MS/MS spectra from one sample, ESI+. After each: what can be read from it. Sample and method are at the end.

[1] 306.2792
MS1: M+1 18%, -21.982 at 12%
mass=55.0550;height=5 C4H7+, mass=56.9656;height=1, mass=57.0705;height=1 C4H9+, mass=67.0550;height=5 C5H7+, mass=69.0706;height=5 C5H9+, mass=79.0547;height=1 C6H7+, mass=81.0705;height=5 C6H9+, mass=83.0860;height=1 C6H11+, mass=84.9604;height=1, mass=85.0527;height=1, mass=86.0604;height=1 C4H8NO+, mass=90.9772;height=1, mass=91.0546;height=1 C7H7+, mass=93.0703;height=2 C7H9+, mass=95.0861;height=3 C7H11+, mass=97.1014;height=1 C7H13+, mass=98.0605;height=9 C5H8NO+, mass=105.0704;height=1 C8H9+, mass=107.0857;height=1 C8H11+, mass=109.0650;height=1 C7H9O+, mass=109.1013;height=1 C8H13+, mass=111.0805;height=2 C7H11O+, mass=112.0760;height=1 C6H10NO+, mass=121.1009;height=1 C9H13+, mass=123.1172;height=1 C9H15+, mass=126.0912;height=1 C7H12NO+, mass=145.1014;height=1 C11H13+, mass=154.1231;height=1 C9H16NO+, mass=196.1705;height=1 C12H22NO+, mass=208.1701;height=1 C13H22NO+ loss of C7H14, mass=213.8517;height=6, mass=213.8779;height=2, mass=233.1063;height=2, mass=236.2014;height=1 C15H26NO+ loss of C5H10, mass=300.9766;height=1, mass=306.2791;height=100 C20H36NO+ precursor
What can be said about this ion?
Likely formula C20H35NO ([M+H]+, ion C20H36NO+). (p = 0.71). Eluted at 7.2 min. CE 40.
Candidates for C20H35NO [M+H]+, with the chance of each: 2-[(8Z,11Z)-heptadeca-8,11-dienyl]-4,5-dihydro-1,3-oxazole, CCCCCC=CCC=CCCCCCCCC1=NCCO1: 0.30 | other: 0.70

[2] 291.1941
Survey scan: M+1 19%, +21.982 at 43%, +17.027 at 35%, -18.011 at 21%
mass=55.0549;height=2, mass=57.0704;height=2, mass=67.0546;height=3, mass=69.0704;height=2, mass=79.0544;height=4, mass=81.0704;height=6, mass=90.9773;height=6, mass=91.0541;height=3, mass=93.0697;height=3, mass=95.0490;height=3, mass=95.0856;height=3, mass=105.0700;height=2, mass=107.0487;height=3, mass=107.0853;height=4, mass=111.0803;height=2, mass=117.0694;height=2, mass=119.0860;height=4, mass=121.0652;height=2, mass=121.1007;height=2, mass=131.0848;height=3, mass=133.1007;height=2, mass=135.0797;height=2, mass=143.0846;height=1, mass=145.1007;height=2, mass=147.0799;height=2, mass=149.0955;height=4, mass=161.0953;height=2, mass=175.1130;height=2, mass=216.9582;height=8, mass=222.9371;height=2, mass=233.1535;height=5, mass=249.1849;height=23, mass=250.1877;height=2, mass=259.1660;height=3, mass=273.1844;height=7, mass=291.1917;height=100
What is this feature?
Losses from the precursor: H2O to 273.1844, C2H2O to 249.1849. Fragments with one fitting formula: 121.0652 C8H9O+, 119.0860 C9H11+, 107.0853 C8H11+, 105.0700 C8H9+, 95.0856 C7H11+, 93.0697 C7H9+, 91.0541 C7H7+, 81.0704 C6H9+, 79.0544 C6H7+, 69.0704 C5H9+, 67.0546 C5H7+, 57.0704 C4H9+, 55.0549 C4H7+. No confident formula. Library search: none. Eluted at 7.2 min. CE 40.

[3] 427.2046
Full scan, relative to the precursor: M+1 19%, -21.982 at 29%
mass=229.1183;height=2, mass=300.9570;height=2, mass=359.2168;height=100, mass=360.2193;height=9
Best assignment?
Candidate ion formulas, none certain: C24H31N2O3S+ (score 0.83, explains 72%). The first would be C24H30N2O3S as [M+H]+. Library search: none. Eluted at 7.2 min. CE 40.

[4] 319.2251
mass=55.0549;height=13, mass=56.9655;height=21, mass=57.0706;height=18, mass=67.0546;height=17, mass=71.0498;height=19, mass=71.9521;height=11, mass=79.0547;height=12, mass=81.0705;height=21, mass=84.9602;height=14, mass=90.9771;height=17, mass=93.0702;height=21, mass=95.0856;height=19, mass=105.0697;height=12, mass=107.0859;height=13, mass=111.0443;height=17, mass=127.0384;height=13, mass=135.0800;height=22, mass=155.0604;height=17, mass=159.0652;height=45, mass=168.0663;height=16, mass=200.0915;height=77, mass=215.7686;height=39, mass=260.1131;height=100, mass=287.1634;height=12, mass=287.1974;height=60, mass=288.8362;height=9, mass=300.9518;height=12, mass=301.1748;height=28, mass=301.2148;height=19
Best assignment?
Composition C20H31O3+; not identified further. Possibly formed in the source. The spectrum may be mixed. Eluted at 7.2 min. CE 40.

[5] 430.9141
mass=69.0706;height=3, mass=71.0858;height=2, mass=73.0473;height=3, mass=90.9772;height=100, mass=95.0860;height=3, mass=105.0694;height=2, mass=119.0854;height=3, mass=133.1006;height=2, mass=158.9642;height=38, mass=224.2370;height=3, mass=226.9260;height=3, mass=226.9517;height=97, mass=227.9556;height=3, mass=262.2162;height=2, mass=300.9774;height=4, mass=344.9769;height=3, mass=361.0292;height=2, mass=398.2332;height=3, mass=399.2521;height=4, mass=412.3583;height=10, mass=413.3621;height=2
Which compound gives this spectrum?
Likely salt cluster ion: C6H6O12Na7+. (p = 0.84) The spectrum may be mixed. Eluted at 7.2 min. CE 40.

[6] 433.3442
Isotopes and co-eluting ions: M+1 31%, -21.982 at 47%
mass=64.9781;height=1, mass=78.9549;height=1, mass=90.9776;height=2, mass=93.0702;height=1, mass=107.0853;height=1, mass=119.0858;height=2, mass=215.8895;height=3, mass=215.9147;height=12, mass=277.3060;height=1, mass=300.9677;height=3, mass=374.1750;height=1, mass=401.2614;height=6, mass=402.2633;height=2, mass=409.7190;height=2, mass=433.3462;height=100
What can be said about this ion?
Tentative composition C29H46NaO+. Another ion of the same compound would help confirm this. Eluted at 7.2 min. CE 40.

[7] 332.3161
mass=56.0502;height=6 C3H6N+, mass=57.0707;height=24 C4H9+, mass=58.0659;height=5 C3H8N+, mass=60.0451;height=1 C2H6NO+, mass=62.9826;height=1, mass=69.0706;height=1 C5H9+, mass=71.0862;height=14 C5H11+, mass=74.0608;height=8 C3H8NO+, mass=84.9604;height=1, mass=85.1018;height=6 C6H13+, mass=88.0763;height=16 C4H10NO+, mass=90.9772;height=11, mass=91.0549;height=2 C7H7+, mass=95.0857;height=1 C7H11+, mass=109.1014;height=2 C8H13+, mass=111.0418;height=3, mass=118.0865;height=4 C5H12NO2+, mass=119.0858;height=3 C9H11+, mass=122.0814;height=14 C4H12NO3+, mass=135.0026;height=8, mass=203.1029;height=4, mass=223.0651;height=3, mass=224.0651;height=1, mass=225.0428;height=4, mass=245.1513;height=5, mass=264.9608;height=3, mass=279.2323;height=3, mass=284.2968;height=4 C18H38NO+ loss of CH4O2, mass=300.1668;height=3, mass=300.9579;height=3, mass=301.0777;height=2, mass=301.1431;height=2, mass=314.1797;height=2, mass=315.1938;height=3, mass=318.8427;height=1, mass=332.3167;height=100 C19H42NO3+ precursor
What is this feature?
Tentative composition C19H42NO3+. (p = 0.77) The spectrum may be mixed. Eluted at 7.2 min. CE 40.

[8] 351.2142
mass=55.0549;height=15 C4H7+, mass=56.9656;height=21, mass=67.0549;height=30 C5H7+, mass=69.0706;height=15 C5H9+, mass=79.0549;height=40 C6H7+, mass=81.0704;height=34 C6H9+, mass=84.9603;height=64, mass=90.9773;height=65, mass=91.0547;height=35 C7H7+, mass=93.0705;height=53 C7H9+, mass=95.0861;height=23 C7H11+, mass=105.0703;height=35 C8H9+, mass=107.0860;height=40 C8H11+, mass=119.0857;height=39 C9H11+, mass=121.1013;height=30 C9H13+, mass=131.0856;height=16 C10H11+, mass=133.1012;height=42 C10H13+, mass=135.1171;height=32 C10H15+, mass=145.1011;height=19 C11H13+, mass=147.1169;height=48 C11H15+, mass=149.1326;height=20 C11H17+, mass=159.1170;height=12 C12H15+, mass=161.1326;height=30 C12H17+, mass=175.1490;height=14 C13H19+, mass=185.1336;height=14 C14H17+, mass=199.1493;height=12 C15H19+, mass=213.8543;height=57, mass=220.9354;height=13, mass=241.1953;height=34, mass=259.2059;height=100 C18H27O+ loss of H5NaO4, mass=282.9048;height=32, mass=300.9662;height=19, mass=319.1938;height=55, mass=337.1297;height=27, mass=337.2039;height=43, mass=351.2138;height=97 C18H32NaO5+ precursor
What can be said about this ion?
Tentative composition C18H32NaO5+. This spectrum alone may not be enough to confirm it. (p = 0.61) The spectrum may be mixed. Eluted at 7.2 min. CE 40.

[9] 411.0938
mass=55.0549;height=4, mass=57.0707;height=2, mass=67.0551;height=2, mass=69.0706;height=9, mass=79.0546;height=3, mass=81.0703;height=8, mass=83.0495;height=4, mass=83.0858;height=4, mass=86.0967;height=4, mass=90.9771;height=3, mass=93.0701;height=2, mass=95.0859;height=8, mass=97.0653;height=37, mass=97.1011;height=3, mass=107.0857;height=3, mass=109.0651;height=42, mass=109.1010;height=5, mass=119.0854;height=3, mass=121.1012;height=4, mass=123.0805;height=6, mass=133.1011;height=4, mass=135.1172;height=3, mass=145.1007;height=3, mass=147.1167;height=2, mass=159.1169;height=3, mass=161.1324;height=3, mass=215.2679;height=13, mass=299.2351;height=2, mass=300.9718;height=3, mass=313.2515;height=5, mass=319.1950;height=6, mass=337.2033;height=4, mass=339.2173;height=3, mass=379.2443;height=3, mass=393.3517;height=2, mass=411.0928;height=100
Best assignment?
Fragments with one fitting formula: 161.1324 C12H17+, 159.1169 C12H15+, 147.1167 C11H15+, 135.1172 C10H15+, 133.1011 C10H13+, 121.1012 C9H13+, 119.0854 C9H11+, 109.1010 C8H13+, 109.0651 C7H9O+, 107.0857 C8H11+, 97.1011 C7H13+, 97.0653 C6H9O+, 95.0859 C7H11+, 93.0701 C7H9+, 86.0967 C5H12N+, 83.0858 C6H11+, 83.0495 C5H7O+, 81.0703 C6H9+, 79.0546 C6H7+, 69.0706 C5H9+, 67.0551 C5H7+, 57.0707 C4H9+, 55.0549 C4H7+. No confident formula. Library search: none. The spectrum may be mixed. Eluted at 7.2 min. CE 40.

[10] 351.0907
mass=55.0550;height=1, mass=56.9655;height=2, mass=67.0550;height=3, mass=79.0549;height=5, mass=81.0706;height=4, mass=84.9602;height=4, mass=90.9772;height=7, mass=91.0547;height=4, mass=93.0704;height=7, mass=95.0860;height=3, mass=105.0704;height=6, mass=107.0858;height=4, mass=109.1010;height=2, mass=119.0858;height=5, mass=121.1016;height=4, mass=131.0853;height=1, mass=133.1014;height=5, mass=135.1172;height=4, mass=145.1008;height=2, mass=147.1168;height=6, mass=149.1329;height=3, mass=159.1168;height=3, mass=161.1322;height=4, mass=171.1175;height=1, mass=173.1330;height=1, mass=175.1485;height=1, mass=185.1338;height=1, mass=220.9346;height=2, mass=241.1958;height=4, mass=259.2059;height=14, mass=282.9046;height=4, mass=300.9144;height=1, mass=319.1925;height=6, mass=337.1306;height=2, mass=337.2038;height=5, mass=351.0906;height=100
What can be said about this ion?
Fragments with one fitting formula: 173.1330 C13H17+, 171.1175 C13H15+, 161.1322 C12H17+, 159.1168 C12H15+, 149.1329 C11H17+, 147.1168 C11H15+, 135.1172 C10H15+, 133.1014 C10H13+, 131.0853 C10H11+, 121.1016 C9H13+, 119.0858 C9H11+, 109.1010 C8H13+, 107.0858 C8H11+, 105.0704 C8H9+, 95.0860 C7H11+, 93.0704 C7H9+, 91.0547 C7H7+, 81.0706 C6H9+, 79.0549 C6H7+, 67.0550 C5H7+, 55.0550 C4H7+. Commonly read as 91.0547 (benzyl or tropylium), though other structures fit. No confident formula. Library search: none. The spectrum may be mixed. Eluted at 7.2 min. CE 40.

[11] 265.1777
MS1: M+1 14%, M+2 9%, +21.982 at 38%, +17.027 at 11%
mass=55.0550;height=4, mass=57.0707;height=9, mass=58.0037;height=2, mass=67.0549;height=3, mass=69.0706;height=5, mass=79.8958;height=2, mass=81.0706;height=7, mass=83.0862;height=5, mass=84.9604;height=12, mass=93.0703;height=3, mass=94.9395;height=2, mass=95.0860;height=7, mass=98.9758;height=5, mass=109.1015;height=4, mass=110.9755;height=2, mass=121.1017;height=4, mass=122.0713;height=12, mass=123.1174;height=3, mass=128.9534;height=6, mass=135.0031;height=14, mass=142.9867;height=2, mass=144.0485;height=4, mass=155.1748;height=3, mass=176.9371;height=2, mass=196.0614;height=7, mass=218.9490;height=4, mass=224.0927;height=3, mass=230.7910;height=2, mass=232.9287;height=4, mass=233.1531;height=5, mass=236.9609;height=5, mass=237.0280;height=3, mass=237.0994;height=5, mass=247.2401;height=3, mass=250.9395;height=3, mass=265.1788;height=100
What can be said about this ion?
Tentative composition C14H26NaO3+. Eluted at 7.2 min. CE 40.

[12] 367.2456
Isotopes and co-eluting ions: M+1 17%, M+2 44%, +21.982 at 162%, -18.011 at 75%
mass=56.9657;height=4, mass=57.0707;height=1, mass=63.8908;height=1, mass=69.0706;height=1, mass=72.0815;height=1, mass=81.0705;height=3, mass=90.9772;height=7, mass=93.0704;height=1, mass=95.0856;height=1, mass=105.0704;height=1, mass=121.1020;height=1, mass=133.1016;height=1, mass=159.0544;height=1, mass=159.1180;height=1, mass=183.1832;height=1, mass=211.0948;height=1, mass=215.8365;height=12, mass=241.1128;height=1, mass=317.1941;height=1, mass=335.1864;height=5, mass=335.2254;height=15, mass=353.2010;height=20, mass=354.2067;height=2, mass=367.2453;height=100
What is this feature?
Tentative composition C19H36NaO5+. Another ion of the same compound would help confirm this. Eluted at 7.2 min. CE 40.

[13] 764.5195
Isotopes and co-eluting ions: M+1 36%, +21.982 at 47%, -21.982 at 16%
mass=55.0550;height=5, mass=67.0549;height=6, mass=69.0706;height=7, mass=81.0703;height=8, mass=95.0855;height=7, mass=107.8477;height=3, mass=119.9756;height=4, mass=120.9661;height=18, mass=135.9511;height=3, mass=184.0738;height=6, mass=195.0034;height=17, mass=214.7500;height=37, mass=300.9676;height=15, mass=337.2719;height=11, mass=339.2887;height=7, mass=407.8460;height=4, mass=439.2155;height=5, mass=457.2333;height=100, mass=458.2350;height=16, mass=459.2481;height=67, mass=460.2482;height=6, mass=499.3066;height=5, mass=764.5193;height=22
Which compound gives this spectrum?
Fragments with one fitting formula: 95.0855 C7H11+, 81.0703 C6H9+, 69.0706 C5H9+, 67.0549 C5H7+. No confident formula. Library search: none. Eluted at 7.2 min. CE 40.

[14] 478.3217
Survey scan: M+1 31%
mass=86.0970;height=2 C5H12N+, mass=125.0003;height=1, mass=162.1273;height=1, mass=163.0155;height=1, mass=258.1274;height=1, mass=285.1387;height=4 C20H17N2+, mass=301.1693;height=1, mass=329.2016;height=3 C23H25N2+, mass=389.2010;height=1, mass=390.1962;height=3, mass=404.2119;height=1, mass=405.2207;height=5, mass=406.2270;height=1, mass=420.2551;height=2, mass=434.2591;height=22 C30H32N3+ loss of C3H8, mass=435.2624;height=2, mass=448.2750;height=2 C31H34N3+ loss of C2H6, mass=449.2827;height=3 C31H35N3+•, mass=478.3219;height=100 C33H40N3+ precursor
Identity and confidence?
Tentatively CCN=C1C=CC(=C(c2ccc(N(CC)CC)cc2)c2ccc(N(CC)CC)cc2)c2ccccc21 (C33H39N3, [M+H]+). Likely class: Benzene and substituted derivatives. (p = 0.55). Eluted at 7.2 min. CE 40.
Candidates, with the chance of each: CCN=C1C=CC(=C(c2ccc(N(CC)CC)cc2)c2ccc(N(CC)CC)cc2)c2ccccc21 as [M+H]+: 0.55 | cascade blue, CCNc1cc(C(=C2C=CC(=[N+](CC)CC)C=C2)c2ccc(N(CC)CC)cc2)cc2ccccc12 as [M]+: 0.05 | CCN=C1C=C(c2ccc(N(CC)CC)cc2)C(=Cc2ccc(N(CC)CC)cc2)c2ccccc21 as [M+H]+: 0.05 | other: 0.35

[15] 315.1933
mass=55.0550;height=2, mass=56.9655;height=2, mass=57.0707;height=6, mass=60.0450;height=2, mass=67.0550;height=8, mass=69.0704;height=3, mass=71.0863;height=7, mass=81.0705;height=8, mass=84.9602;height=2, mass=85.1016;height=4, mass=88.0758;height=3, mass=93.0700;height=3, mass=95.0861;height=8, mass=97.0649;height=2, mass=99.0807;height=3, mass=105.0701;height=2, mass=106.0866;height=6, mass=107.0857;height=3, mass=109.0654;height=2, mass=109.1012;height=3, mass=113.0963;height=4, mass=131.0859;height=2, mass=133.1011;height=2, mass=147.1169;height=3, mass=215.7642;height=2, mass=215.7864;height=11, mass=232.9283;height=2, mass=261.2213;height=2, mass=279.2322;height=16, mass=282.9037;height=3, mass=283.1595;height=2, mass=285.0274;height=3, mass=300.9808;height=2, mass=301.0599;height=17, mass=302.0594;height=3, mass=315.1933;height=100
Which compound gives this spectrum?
Composition C18H28NaO3+; not identified further. Another ion of the same compound would help confirm this. The spectrum may be mixed. Eluted at 7.2 min. CE 40.

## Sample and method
Organism or sample type: Triticum aestivum
MS platform: Thermo Q Exactive HF-X Orbitrap
Sample metadata: extract: 80% methanol; method: positive polarity, C18; material: grain; strain: Zhoumai 22; cultivar: ZM22; chromatography: Reversed phase; Thermo Hypersil GOLD C18 (100 x 2.1mm, 1.9um)
Dataset: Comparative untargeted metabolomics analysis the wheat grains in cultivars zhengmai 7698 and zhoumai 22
